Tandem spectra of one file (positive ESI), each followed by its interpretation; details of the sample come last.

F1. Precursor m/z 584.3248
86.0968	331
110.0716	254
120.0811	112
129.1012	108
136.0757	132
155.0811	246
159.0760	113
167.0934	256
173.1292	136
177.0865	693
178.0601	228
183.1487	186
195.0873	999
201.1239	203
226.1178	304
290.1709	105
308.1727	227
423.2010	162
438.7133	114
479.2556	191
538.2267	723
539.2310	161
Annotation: Small ions: 159.0760 C6H11N2O3+, 136.0757 C8H10NO+, 86.0968 C5H12N+. Possible markers: 86.0968 (leucine or isoleucine immonium). No formula scored well. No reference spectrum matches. RT = 3.4 min

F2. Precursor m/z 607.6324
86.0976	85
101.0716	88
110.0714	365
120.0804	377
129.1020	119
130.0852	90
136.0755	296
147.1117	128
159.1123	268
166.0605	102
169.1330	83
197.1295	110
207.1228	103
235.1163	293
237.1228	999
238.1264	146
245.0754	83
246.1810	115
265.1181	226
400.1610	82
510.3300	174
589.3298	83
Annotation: Small ions: 136.0755 C8H10NO+, 101.0716 C4H9N2O+. Possible markers: 136.0755 (tyrosine immonium). No formula scored well. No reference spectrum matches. RT = 3.5 min

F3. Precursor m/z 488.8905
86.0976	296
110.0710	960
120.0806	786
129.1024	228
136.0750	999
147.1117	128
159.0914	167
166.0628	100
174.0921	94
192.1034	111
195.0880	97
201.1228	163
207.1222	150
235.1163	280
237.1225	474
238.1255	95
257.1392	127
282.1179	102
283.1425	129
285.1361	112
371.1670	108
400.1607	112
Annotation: Small ions: 159.0914 C10H11N2+, 110.0710 C5H8N3+. Possible markers: 159.0914 (tryptophan immonium), 110.0710 (histidine immonium). No formula scored well. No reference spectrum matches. RT = 3.4 min

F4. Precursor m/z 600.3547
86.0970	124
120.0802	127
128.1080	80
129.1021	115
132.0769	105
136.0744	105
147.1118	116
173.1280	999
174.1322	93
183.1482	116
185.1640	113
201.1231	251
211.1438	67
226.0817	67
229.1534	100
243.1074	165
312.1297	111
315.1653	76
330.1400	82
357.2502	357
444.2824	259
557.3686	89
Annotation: Small ions: 86.0970 C5H12N+. No formula scored well. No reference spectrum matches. RT = 3.4 min

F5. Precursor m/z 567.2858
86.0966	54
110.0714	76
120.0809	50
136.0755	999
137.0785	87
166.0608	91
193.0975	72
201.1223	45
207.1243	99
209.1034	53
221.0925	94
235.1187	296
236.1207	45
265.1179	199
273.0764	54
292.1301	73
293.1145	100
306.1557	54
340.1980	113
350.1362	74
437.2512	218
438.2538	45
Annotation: Small ions: 136.0755 C8H10NO+, 86.0966 C5H12N+. Possible markers: 136.0755 (tyrosine immonium). No formula scored well. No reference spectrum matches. RT = 3.5 min

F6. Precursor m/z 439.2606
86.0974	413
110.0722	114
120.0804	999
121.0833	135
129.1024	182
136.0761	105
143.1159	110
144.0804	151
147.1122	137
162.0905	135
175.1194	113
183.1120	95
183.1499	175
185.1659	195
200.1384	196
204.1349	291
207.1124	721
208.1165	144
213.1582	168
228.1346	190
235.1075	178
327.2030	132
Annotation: Small ions: 144.0804 C10H10N+, 136.0761 C8H10NO+. No formula scored well. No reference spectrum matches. RT = 3.5 min

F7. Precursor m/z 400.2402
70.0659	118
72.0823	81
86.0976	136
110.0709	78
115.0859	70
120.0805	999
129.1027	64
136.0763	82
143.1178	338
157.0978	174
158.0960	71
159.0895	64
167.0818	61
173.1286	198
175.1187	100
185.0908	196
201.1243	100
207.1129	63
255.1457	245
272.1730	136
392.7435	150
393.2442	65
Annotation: Small ions: 173.1286 C8H17N2O2+, 167.0818 C8H11N2O2+, 158.0960 C11H12N+, 143.1178 C7H15N2O+, 115.0859 C5H11N2O+, 110.0709 C5H8N3+. No formula scored well. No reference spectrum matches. RT = 3.4 min

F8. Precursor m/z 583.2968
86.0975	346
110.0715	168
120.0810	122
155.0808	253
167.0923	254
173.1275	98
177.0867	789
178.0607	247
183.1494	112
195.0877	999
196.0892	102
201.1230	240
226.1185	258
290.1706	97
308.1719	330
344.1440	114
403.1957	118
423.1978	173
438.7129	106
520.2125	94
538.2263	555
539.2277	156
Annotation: No formula scored well. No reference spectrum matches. RT = 3.4 min

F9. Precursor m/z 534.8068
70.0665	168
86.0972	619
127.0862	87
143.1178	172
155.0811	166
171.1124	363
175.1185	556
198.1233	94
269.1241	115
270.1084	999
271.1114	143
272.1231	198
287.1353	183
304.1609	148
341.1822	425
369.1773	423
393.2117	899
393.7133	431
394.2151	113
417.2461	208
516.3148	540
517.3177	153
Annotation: Small ions: 143.1178 C7H15N2O+. No formula scored well. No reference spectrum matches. RT = 3.4 min

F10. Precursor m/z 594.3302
72.0813	84	C4H10N+
86.0978	111
120.0805	148
129.1023	347
132.1012	127	C6H14NO2+
136.0751	90	C8H10NO+
171.0756	119	C7H11N2O3+
171.1483	103	C9H19N2O+
189.0868	553	C7H13N2O4+
197.1286	136	C10H17N2O2+
201.1237	77	C9H17N2O3+
215.1391	80	C10H19N2O3+
217.0819	999	C8H13N2O5+
243.1332	199	C11H19N2O4+
244.1306	98
283.1392	115	C12H19N4O4+
301.1531	118
316.1508	304	C13H22N3O6+
396.2232	98	C18H30N5O5+
400.2164	96
414.2364	174
513.3025	213
Annotation: Best ion formula, uncertain: C32H44N5O6+. The call may need more than this one scan. RT = 3.5 min

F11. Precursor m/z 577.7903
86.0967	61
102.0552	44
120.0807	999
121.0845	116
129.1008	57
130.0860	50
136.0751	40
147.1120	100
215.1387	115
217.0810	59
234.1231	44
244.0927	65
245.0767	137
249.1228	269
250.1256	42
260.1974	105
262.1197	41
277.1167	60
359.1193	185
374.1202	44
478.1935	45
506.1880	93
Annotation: Small ions: 130.0860 C6H12NO2+, 86.0967 C5H12N+. No formula scored well. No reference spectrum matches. RT = 3.5 min

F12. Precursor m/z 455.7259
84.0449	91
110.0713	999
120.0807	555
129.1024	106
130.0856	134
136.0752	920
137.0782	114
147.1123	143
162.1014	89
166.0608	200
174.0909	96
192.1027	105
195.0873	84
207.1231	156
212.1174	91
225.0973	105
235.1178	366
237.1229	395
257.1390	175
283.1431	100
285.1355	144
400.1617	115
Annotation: Small ions: 110.0713 C5H8N3+, 84.0449 C4H6NO+. Possible markers: 110.0713 (histidine immonium). No formula scored well. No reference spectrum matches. RT = 3.5 min

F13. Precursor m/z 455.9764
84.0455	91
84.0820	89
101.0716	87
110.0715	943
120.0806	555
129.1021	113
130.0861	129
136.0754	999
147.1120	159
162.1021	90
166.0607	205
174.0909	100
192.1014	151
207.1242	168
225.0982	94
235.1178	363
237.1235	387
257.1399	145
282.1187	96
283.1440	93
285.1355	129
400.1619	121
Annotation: Small ions: 162.1021 C9H12N3+, 136.0754 C8H10NO+, 130.0861 C6H12NO2+. Possible markers: 136.0754 (tyrosine immonium). No formula scored well. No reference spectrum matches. RT = 3.5 min

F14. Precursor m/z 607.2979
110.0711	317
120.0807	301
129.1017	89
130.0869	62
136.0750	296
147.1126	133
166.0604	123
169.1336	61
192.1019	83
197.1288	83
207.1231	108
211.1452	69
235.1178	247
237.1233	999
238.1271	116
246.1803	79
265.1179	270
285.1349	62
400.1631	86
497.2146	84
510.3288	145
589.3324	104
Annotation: Small ions: 169.1336 C9H17N2O+, 130.0869 C6H12NO2+, 110.0711 C5H8N3+. Possible markers: 110.0711 (histidine immonium). No formula scored well. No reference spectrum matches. RT = 3.5 min

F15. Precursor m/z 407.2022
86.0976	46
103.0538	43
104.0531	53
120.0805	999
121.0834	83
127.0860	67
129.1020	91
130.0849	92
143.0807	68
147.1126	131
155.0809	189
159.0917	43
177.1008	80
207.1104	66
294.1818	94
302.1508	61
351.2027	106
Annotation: Small ions: 143.0807 C6H11N2O2+. No formula scored well. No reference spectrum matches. RT = 3.5 min

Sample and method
Species: Mus musculus
Mass spectrometer: impact
Method: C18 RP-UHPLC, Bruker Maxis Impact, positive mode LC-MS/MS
